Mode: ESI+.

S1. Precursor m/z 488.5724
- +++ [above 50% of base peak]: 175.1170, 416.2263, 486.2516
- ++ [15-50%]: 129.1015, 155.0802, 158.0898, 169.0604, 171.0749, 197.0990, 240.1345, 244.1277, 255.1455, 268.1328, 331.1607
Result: Fragments with one fitting formula: 171.0749 C7H11N2O3+. Observed at 2.3 min.

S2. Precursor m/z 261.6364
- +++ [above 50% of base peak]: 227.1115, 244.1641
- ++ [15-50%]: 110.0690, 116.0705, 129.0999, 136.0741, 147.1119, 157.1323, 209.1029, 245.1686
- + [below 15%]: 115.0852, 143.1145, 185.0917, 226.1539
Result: Unknown. Observed at 2.5 min.

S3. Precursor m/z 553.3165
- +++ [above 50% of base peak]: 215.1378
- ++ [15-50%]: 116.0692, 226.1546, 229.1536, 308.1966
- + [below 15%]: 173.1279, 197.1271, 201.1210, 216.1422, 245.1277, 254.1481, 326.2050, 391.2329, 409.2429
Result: Fragments with one fitting formula: 116.0692 C5H10NO2+. Observed at 5.2 min.

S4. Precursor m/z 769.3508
- +++ [above 50% of base peak]: 769.3523 [C39H50N6NaO9+ (precursor)]
- + [below 15%]: 120.0807 [C8H10N+], 171.0765 [C10H12NaO+], 215.1390, 227.0996, 229.1184, 229.1516 [C9H22N2NaO3+], 230.1104 [C7H17N3NaO4+], 244.1317 [C15H18NO2+], 245.1088, 245.1274, 626.2946, 672.3002, 673.3047
Result: C39H50N6NaO9+; most likely C39H50N6O9 as [M+Na]+. No structure assigned. This ion alone may not settle the call. Estimated probability 0.83. Observed at 6.0 min.

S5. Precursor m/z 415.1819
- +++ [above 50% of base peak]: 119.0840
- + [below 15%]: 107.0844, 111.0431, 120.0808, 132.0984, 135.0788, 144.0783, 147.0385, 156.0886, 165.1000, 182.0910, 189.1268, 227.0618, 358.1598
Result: Fragments with one fitting formula: 120.0808 C8H10N+, 119.0840 C9H11+, 107.0844 C8H11+. Observed at 7.5 min.

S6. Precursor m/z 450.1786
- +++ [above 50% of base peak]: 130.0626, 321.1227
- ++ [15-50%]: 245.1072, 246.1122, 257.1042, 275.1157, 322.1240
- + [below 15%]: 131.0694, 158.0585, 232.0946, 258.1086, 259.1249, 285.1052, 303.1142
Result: No annotation. Observed at 8.2 min.

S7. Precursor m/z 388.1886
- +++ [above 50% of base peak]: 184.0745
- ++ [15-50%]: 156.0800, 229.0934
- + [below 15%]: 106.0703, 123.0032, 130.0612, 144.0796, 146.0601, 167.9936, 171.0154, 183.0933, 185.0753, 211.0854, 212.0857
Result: Fragments with one fitting formula: 156.0800 C11H10N+, 144.0796 C10H10N+. Observed at 8.3 min.

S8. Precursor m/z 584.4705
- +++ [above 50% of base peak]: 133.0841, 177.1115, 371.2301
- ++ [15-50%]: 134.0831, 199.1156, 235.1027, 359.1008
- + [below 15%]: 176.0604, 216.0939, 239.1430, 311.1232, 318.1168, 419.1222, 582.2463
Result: Tentatively CCCCCCCCCCCCCCOCCOCCOCCOCCOCCOCCOCCOCCO or a related isomer (C30H62O9, [M+NH4]+). Observed at 9.8 min.

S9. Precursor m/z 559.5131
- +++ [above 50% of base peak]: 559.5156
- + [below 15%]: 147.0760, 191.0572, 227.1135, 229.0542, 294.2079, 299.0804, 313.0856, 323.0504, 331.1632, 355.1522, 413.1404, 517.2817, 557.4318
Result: Tentative composition C34H68N2NaO2+. This ion alone may not settle the call. Observed at 10.3 min.

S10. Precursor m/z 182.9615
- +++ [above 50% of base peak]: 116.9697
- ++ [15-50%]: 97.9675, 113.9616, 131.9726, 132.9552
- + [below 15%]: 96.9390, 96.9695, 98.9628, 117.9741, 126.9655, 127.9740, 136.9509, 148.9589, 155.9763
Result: Reads as inorganic or metal-containing ion. Estimated probability 0.80. Observed at 13.1 min.

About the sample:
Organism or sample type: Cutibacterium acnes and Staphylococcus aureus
Mass spectrometer: maXis
Preparation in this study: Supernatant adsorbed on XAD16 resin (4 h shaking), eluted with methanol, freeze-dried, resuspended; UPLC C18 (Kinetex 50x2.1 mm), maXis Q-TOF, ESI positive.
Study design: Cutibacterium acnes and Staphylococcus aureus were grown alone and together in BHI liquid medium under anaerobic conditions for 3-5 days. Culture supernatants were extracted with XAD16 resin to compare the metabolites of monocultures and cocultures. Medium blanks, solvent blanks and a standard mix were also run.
Sample metadata: medium: BHI liquid medium; material: culture supernatant XAD16 extract; setting: anaerobic culture; method: C18 reversed phase, ESI positive, maXis Q-TOF; strain: KPA171202 and JE2; treatment: coculture
Dataset: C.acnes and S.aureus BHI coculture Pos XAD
